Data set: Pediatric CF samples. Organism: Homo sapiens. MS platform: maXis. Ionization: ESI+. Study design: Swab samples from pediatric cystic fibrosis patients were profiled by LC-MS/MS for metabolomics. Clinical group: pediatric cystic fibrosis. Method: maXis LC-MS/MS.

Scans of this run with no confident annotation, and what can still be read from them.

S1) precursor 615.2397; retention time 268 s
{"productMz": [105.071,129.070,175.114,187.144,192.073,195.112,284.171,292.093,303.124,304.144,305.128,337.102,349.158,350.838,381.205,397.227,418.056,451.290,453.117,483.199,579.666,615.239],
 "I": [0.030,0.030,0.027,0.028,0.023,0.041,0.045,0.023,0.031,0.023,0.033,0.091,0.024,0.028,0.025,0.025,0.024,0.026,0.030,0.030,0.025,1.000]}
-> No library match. Formula: undetermined. Precursor loses C5H8O4 to 483.199. Small ions: 129.070 C10H9+.

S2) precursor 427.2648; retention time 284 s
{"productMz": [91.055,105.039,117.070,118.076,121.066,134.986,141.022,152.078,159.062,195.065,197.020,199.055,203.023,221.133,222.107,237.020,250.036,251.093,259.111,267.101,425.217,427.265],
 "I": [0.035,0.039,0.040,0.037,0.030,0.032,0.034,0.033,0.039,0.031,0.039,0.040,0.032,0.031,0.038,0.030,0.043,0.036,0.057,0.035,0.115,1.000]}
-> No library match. Formula: undetermined. Small ions: 117.070 C9H9+, 91.055 C7H7+. Often a marker: 91.055 (benzyl or tropylium); isomers are possible.

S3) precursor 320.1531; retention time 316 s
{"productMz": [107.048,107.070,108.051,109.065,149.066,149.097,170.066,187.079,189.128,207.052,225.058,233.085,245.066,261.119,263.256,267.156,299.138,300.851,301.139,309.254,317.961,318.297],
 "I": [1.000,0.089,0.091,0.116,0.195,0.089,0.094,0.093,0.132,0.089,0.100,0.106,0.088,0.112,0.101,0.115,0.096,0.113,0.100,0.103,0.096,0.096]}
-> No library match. Formula: undetermined. Small ions: 109.065 C7H9O+, 107.070 C4H11O3+.

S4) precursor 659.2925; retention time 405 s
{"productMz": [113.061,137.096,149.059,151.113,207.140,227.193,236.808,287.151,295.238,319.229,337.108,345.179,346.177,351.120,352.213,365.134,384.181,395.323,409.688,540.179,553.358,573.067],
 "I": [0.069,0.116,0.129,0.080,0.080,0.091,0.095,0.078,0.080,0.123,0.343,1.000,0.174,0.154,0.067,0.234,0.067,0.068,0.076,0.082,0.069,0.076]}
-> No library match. Formula: undetermined.

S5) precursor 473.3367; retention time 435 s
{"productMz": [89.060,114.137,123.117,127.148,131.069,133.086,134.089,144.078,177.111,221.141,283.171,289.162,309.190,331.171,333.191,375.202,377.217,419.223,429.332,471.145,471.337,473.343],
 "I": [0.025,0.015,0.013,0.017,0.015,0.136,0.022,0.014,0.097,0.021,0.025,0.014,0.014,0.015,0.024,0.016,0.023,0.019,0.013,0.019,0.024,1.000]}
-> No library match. Formula: undetermined. Small ions: 133.086 C6H13O3+, 127.148 C9H19+, 123.117 C9H15+, 89.060 C4H9O2+. Often a marker: 133.086 (polyethylene glycol unit), 89.060 (polyethylene glycol unit); isomers are possible.

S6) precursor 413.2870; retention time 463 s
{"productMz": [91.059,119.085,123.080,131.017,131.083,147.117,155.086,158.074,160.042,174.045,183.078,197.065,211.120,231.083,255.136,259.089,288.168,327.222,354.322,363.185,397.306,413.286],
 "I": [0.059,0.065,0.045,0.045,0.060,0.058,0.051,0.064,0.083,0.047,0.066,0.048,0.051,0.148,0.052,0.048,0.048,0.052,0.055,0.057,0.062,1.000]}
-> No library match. Formula: undetermined. Small ions: 147.117 C11H15+, 119.085 C9H11+.

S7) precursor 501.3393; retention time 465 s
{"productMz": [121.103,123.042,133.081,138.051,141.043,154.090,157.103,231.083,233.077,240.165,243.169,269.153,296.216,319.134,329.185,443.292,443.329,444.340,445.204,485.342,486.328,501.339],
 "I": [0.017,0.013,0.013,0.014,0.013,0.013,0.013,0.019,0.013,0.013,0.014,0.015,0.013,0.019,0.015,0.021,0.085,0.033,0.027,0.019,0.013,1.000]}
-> Tentative composition C25H50NaO8+. This spectrum alone may not be enough to confirm it.

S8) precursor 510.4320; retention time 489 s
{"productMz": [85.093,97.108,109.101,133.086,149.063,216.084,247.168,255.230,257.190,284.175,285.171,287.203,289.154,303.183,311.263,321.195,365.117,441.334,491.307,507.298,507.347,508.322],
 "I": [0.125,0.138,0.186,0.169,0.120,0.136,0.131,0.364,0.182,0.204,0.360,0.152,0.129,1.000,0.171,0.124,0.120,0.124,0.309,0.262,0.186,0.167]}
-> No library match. Formula: undetermined. Small ions: 133.086 C6H13O3+, 109.101 C8H13+. Often a marker: 133.086 (polyethylene glycol unit); isomers are possible.

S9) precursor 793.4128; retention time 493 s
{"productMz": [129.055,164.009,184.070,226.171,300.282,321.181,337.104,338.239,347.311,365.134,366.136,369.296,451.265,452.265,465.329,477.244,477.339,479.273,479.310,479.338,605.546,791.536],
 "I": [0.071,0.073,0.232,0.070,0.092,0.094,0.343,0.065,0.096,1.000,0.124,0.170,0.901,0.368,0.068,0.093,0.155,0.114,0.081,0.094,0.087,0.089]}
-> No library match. Formula: undetermined. Small ions: 129.055 C6H9O3+.

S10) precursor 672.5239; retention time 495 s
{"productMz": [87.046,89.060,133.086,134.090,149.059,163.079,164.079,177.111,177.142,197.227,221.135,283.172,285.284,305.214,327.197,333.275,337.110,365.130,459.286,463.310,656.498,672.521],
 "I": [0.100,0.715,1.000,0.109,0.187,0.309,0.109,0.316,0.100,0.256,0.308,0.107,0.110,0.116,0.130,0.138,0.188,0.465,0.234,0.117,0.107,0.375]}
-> Ion C34H74NO11+, likely [M+NH4]+ of C34H70O11; structure open.

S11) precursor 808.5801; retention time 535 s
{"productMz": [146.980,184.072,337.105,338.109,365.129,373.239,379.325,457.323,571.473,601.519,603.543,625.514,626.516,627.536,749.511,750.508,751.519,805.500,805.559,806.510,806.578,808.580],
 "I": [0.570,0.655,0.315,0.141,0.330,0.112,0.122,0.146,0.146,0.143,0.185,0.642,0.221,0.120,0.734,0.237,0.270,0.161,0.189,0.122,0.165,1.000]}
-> Ion C44H84NNaO8P+, likely [M+Na]+ of C44H84NO8P; structure open. Class: Glycerophospholipids.
Peak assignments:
373.239 C26H31NO+•
571.473 C37H63O4+
601.519 C39H69O4+
749.511 C41H75NaO8P+
751.519 C41H77NaO8P+

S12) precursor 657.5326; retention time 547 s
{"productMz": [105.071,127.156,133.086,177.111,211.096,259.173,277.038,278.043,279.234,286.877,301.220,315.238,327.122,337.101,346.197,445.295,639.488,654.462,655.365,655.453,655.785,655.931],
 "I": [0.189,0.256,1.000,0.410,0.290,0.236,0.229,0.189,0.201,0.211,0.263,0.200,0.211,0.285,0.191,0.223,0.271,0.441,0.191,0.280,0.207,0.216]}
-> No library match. Formula: undetermined. Small ions: 133.086 C6H13O3+. Often a marker: 133.086 (polyethylene glycol unit); isomers are possible.

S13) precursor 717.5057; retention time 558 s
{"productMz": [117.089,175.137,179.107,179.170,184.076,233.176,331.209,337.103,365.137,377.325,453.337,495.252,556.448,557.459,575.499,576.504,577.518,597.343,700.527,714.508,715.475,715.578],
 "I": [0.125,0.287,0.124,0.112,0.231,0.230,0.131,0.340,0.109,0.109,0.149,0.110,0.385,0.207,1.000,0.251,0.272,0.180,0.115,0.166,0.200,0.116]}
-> Tentative composition C39H74O9P+.

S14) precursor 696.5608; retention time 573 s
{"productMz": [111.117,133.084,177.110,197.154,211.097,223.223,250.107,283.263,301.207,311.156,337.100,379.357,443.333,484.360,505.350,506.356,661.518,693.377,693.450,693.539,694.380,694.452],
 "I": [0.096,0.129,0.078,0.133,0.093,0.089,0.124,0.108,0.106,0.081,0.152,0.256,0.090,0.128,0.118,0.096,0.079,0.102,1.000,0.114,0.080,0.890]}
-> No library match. Formula: undetermined. Small ions: 111.117 C8H15+.

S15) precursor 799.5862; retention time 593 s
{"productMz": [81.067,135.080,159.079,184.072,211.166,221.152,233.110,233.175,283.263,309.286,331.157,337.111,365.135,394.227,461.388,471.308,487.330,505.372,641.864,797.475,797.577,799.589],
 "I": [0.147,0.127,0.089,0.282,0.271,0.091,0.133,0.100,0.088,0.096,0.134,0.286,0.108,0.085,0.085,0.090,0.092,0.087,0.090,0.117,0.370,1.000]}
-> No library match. Formula: undetermined. Small ions: 135.080 C9H11O+.

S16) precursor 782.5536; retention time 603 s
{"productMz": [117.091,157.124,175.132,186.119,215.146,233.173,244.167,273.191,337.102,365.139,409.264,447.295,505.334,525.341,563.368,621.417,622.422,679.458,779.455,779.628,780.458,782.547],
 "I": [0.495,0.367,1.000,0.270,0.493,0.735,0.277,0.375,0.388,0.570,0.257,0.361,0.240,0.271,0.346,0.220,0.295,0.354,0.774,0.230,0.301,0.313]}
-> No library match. Formula: undetermined. Small ions: 117.091 C6H13O2+.

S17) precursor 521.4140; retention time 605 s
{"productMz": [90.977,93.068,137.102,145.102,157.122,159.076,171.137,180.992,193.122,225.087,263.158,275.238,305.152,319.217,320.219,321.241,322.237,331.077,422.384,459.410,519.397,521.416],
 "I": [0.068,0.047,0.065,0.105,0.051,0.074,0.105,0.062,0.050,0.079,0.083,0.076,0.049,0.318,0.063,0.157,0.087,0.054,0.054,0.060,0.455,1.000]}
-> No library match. Formula: undetermined. Small ions: 159.076 C6H11N2O3+, 157.122 C9H17O2+.

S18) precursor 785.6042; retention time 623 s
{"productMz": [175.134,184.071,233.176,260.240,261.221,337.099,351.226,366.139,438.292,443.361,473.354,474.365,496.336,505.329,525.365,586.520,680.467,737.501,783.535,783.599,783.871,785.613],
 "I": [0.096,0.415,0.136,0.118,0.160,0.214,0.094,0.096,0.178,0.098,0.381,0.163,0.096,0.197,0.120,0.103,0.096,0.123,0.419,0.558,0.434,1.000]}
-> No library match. Formula: undetermined.

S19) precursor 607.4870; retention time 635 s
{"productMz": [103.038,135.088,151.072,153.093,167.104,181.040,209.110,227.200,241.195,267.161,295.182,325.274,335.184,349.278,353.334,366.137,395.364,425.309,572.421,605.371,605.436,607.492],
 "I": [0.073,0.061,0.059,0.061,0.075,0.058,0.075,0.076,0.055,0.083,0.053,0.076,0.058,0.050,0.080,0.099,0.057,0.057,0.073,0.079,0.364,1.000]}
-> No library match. Formula: undetermined. Small ions: 103.038 C4H7O3+.

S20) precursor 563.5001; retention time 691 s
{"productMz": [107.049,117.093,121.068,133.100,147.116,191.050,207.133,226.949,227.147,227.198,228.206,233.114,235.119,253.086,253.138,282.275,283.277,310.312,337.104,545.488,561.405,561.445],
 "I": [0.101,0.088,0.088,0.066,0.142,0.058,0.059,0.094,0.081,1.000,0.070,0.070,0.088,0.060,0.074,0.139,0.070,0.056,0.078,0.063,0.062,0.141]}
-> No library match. Formula: undetermined. Small ions: 147.116 C11H15+, 107.049 C7H7O+.

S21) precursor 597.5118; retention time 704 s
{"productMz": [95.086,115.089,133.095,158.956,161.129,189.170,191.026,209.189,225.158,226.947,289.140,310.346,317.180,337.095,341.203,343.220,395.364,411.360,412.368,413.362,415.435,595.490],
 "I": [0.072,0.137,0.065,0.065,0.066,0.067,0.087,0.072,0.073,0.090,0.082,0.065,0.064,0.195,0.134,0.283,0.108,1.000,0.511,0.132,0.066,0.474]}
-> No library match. Formula: undetermined.

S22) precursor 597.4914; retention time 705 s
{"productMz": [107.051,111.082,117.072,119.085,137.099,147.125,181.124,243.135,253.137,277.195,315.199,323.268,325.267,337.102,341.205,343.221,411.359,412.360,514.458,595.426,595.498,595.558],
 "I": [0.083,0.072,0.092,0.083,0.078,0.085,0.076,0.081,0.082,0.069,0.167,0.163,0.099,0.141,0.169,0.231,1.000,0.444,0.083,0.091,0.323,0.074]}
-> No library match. Formula: undetermined. Small ions: 119.085 C9H11+.
